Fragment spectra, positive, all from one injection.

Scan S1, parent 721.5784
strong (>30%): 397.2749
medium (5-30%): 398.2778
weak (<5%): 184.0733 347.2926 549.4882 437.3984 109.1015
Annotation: Ion C42H82NaO5S+, likely [M+Na]+ of C42H82O5S; structure open. Another ion of the same compound would help confirm this. (p = 0.82). Eluted at 23.0 min.
Annotated peaks: 347.2926: C21H40NaO2+ | 397.2749: C21H42NaO3S+

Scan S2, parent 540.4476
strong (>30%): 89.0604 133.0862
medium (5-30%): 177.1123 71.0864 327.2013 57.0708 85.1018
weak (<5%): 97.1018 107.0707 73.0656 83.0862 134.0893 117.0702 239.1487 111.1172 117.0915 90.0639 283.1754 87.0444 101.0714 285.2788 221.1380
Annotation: [M+NH4]+ of C28H58O8; a weak lead is CCCCCCCCCCCCCCOCCOCCOCCOCCOCCOCCOCCO or something close to it. Class: Organooxygen compounds. (p = 0.58). Eluted at 23.0 min.
Annotated peaks: 57.0708: C4H9+ | 71.0864: C5H11+ | 73.0656: C4H9O+ | 85.1018: C6H13+ | 97.1018: C7H13+ | 107.0707: C4H11O3+ | 327.2013: C14H31O8+
Possible structures for C28H58O8 [M+NH4]+ (probability): 58% CCCCCCCCCCCCCCOCCOCCOCCOCCOCCOCCOCCO | 42% not listed

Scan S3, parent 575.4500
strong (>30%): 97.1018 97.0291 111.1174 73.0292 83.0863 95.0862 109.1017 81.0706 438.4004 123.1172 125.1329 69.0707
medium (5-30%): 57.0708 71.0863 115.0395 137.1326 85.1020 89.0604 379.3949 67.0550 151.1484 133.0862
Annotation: By mass alone: 151.1484 C11H19+, 137.1326 C10H17+, 125.1329 C9H17+, 123.1172 C9H15+, 115.0395 C5H7O3+, 111.1174 C8H15+, 109.1017 C8H13+, 97.1018 C7H13+, 97.0291 C5H5O2+, 95.0862 C7H11+, 89.0604 C4H9O2+, 85.1020 C6H13+, 83.0863 C6H11+, 81.0706 C6H9+, 73.0292 C3H5O2+, 71.0863 C5H11+, 69.0707 C5H9+, 67.0550 C5H7+, 57.0708 C4H9+. Candidate ion formulas, none certain: C32H63O8+ 0.28. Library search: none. Eluted at 23.0 min.

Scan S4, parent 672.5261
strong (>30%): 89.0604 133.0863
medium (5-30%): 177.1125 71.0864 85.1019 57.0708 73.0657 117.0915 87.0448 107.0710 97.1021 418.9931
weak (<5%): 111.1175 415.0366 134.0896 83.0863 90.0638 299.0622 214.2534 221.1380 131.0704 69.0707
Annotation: [M+NH4]+ of C34H70O11; a weak lead is CCCCCCCCCCCCCCOCCOCCOCCOCCOCCOCCOCCOCCOCCOCCO or something close to it. Class: Organooxygen compounds. (p = 0.59). Eluted at 23.0 min.
Annotated peaks: 57.0708: C4H9+ | 71.0864: C5H11+ | 73.0657: C4H9O+ | 85.1019: C6H13+ | 87.0448: C4H7O2+ | 89.0604: C4H9O2+ | 97.1021: C7H13+ | 107.0710: C4H11O3+ | 111.1175: C8H15+ | 117.0915: C6H13O2+ | 133.0863: C6H13O3+ | 177.1125: C8H17O4+
Possible structures for C34H70O11 [M+NH4]+ (probability): 59% CCCCCCCCCCCCCCOCCOCCOCCOCCOCCOCCOCCOCCOCCOCCO | 41% not listed

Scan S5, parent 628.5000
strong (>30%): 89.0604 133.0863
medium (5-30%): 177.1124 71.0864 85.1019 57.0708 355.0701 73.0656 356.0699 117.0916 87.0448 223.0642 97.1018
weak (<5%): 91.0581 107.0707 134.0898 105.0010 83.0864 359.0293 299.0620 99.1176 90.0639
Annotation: Ion C32H70NO10+, likely [M+NH4]+ of C32H66O10; structure open. Class: Organooxygen compounds. (p = 0.97). Eluted at 23.0 min.
Annotated peaks: 57.0708: C4H9+ | 71.0864: C5H11+ | 73.0656: C4H9O+ | 83.0864: C6H11+ | 85.1019: C6H13+ | 87.0448: C4H7O2+ | 89.0604: C4H9O2+ | 97.1018: C7H13+ | 107.0707: C4H11O3+ | 117.0916: C6H13O2+ | 133.0863: C6H13O3+ | 177.1124: C8H17O4+
Possible structures for C32H66O10 [M+NH4]+ (probability): 30% CCCCCCCCCCCCCCOCCOCCOCCOCCOCCOCCOCCOCCOCCO | 70% not listed

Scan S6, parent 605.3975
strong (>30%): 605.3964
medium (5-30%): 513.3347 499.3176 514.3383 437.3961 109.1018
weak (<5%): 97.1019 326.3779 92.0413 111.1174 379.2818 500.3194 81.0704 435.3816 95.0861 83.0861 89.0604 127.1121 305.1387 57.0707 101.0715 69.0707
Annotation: By mass alone: 111.1174 C8H15+, 109.1018 C8H13+, 101.0715 C4H9N2O+, 97.1019 C7H13+, 95.0861 C7H11+, 89.0604 C4H9O2+, 83.0861 C6H11+, 81.0704 C6H9+, 69.0707 C5H9+, 57.0707 C4H9+. No confident formula. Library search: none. Eluted at 23.0 min.

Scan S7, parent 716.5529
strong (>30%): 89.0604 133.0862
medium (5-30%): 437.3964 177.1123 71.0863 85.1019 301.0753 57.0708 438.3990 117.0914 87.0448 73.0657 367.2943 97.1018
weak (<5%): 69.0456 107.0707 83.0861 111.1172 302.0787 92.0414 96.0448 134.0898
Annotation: [M+NH4]+ of C36H74O12; a weak lead is CCCCCCCCCCCCCCOCCOCCOCCOCCOCCOCCOCCOCCOCCOCCOCCO or something close to it. Class: Organooxygen compounds. (p = 0.52). Eluted at 23.0 min.
Annotated peaks: 57.0708: C4H9+ | 71.0863: C5H11+ | 73.0657: C4H9O+ | 83.0861: C6H11+ | 85.1019: C6H13+ | 87.0448: C4H7O2+ | 89.0604: C4H9O2+ | 97.1018: C7H13+ | 107.0707: C4H11O3+ | 117.0914: C6H13O2+ | 133.0862: C6H13O3+ | 177.1123: C8H17O4+
Possible structures for C36H74O12 [M+NH4]+ (probability): 38% CCCCCCCCCCCCCCOCCOCCOCCOCCOCCOCCOCCOCCOCCOCCOCCO | 7% CCCCCCCCCCCCOCC(CC)OCCOCCOCCOCCOCCOCCOCCOCCOCCOCCO | 5% CCCCCCCCCCCCOCCCCOCCOCCOCCOCCOCCOCCOCCOCCOCCOCCO | 3% CCCCCCCCOCCOCCOCCOCCOCCOCCOCCOCCOCCOCCOCCOCCCCCC | 47% not listed

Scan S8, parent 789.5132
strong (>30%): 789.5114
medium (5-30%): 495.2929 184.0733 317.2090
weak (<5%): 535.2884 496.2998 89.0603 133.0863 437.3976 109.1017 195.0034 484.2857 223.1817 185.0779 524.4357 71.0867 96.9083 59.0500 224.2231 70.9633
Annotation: By mass alone: 109.1017 C8H13+, 89.0603 C4H9O2+. No confident formula. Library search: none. Eluted at 23.0 min.

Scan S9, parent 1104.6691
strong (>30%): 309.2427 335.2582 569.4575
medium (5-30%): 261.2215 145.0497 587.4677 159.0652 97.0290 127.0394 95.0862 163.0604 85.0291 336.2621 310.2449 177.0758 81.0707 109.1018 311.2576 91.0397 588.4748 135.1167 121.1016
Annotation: By mass alone: 135.1167 C10H15+, 121.1016 C9H13+, 109.1018 C8H13+, 97.0290 C5H5O2+, 95.0862 C7H11+, 91.0397 C3H7O3+, 85.0291 C4H5O2+, 81.0707 C6H9+. No confident formula. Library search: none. Eluted at 23.1 min.

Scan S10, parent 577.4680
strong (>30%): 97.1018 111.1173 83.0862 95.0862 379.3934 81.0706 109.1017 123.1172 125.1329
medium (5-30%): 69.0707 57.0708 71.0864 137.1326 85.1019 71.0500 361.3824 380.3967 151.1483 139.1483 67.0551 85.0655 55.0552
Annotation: Likely CC(O)CCCCCCCCCCCCCCCCCCCCCC(O)CCOC1OC(CO)C(O)C(O)C1O or a close isomer (C32H64O8, [M+H]+). Class: Fatty Acyls. (p = 0.88). Eluted at 23.1 min.
Annotated peaks: 55.0552: C4H7+ | 57.0708: C4H9+ | 67.0551: C5H7+ | 69.0707: C5H9+ | 71.0500: C4H7O+ | 71.0864: C5H11+ | 81.0706: C6H9+ | 83.0862: C6H11+ | 85.0655: C5H9O+ | 85.1019: C6H13+ | 95.0862: C7H11+ | 97.1018: C7H13+ | 109.1017: C8H13+ | 111.1173: C8H15+ | 123.1172: C9H15+ | 125.1329: C9H17+ | 137.1326: C10H17+ | 139.1483: C10H19+ | 151.1483: C11H19+ | 379.3934: C26H51O+
Possible structures for C32H64O8 [M+H]+ (probability): 39% CC(O)CCCCCCCCCCCCCCCCCCCCCC(O)CCOC1OC(CO)C(O)C(O)C1O | 61% not listed

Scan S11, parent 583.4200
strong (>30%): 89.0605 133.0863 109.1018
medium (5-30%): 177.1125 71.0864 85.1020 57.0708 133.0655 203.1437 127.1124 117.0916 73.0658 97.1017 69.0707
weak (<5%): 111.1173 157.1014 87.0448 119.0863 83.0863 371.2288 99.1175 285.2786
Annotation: Candidate ion formulas, none certain: C33H59O8+ 0.72. The first would be C33H58O8 as [M+H]+. If C33H59O8+: peaks explained: 203.1437 C14H19O+, 157.1014 C12H13+, 133.0655 C9H9O+, 127.1124 C8H15O+, 119.0863 C9H11+, 117.0916 C6H13O2+, 111.1173 C8H15+, 109.1018 C8H13+, 99.1175 C7H15+, 97.1017 C7H13+, 87.0448 C4H7O2+, 85.1020 C6H13+, 83.0863 C6H11+, 73.0658 C4H9O+, 71.0864 C5H11+, 69.0707 C5H9+, 57.0708 C4H9+. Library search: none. Eluted at 23.1 min.

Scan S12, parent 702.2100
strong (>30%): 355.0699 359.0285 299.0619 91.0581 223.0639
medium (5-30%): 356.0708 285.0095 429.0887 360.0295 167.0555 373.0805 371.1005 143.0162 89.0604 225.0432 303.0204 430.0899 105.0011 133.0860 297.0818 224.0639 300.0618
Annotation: Reads as siloxane background ion. (p = 0.95). Eluted at 23.1 min.

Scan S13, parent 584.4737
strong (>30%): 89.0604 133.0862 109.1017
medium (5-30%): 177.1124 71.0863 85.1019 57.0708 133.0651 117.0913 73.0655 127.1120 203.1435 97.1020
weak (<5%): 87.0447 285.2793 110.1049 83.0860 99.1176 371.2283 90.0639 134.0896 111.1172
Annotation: [M+NH4]+ of C30H62O9; a weak lead is CCCCCCCCCCCCCCOCCOCCOCCOCCOCCOCCOCCOCCO or something close to it. Class: Organooxygen compounds. A better scan would help confirm this. (p = 0.55). Eluted at 23.1 min.
Annotated peaks: 57.0708: C4H9+ | 71.0863: C5H11+ | 73.0655: C4H9O+ | 85.1019: C6H13+ | 87.0447: C4H7O2+ | 89.0604: C4H9O2+ | 97.1020: C7H13+ | 109.1017: C8H13+ | 117.0913: C6H13O2+ | 127.1120: C8H15O+ | 133.0651: C9H9O+ | 133.0862: C6H13O3+ | 177.1124: C8H17O4+ | 203.1435: C14H19O+ | 285.2793: C18H37O2+
Possible structures for C30H62O9 [M+NH4]+ (probability): 55% CCCCCCCCCCCCCCOCCOCCOCCOCCOCCOCCOCCOCCO | 45% not listed

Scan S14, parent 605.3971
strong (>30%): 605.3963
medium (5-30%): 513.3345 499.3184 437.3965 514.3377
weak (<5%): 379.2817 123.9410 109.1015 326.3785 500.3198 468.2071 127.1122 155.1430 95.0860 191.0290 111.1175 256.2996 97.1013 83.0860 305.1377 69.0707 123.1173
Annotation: By mass alone: 123.1173 C9H15+, 111.1175 C8H15+, 109.1015 C8H13+, 97.1013 C7H13+, 95.0860 C7H11+, 83.0860 C6H11+, 69.0707 C5H9+. No confident formula. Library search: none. Eluted at 23.1 min.

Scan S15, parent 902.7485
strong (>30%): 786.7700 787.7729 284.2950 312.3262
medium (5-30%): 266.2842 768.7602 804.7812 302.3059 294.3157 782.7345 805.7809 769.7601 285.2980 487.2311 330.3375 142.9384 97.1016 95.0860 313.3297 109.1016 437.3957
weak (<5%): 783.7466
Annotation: By mass alone: 109.1016 C8H13+, 97.1016 C7H13+, 95.0860 C7H11+. No confident formula. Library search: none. Eluted at 23.2 min.

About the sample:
Organism: Nostoc punctiforme
MS platform: Q Exactive
Study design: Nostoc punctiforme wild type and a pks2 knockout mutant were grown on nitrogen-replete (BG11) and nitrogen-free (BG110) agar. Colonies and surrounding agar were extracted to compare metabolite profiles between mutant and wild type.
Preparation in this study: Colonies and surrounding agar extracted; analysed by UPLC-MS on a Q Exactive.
Strain: ATCC 29133 (PCC 73102)
Extract: colony and surrounding agar
Genotype: wild type
Data set: Nostoc punctiforme ATCC 29133
